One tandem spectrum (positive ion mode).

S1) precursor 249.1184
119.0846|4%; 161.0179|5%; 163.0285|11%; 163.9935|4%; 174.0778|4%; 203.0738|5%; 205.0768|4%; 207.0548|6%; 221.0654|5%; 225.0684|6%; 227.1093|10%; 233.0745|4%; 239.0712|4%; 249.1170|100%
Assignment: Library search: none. No formula scored well. Low-mass fragments fit 119.0846 C9H11+. Eluted at 2.1 min.

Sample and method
Organism or sample type: Homo sapiens
Acquired on: maXis
Study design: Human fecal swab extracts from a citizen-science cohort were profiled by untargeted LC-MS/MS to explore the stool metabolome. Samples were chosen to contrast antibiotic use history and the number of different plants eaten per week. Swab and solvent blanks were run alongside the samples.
Material: feces (swab extract)
Extract: 90% ethanol
Project: AMG 500 09202016
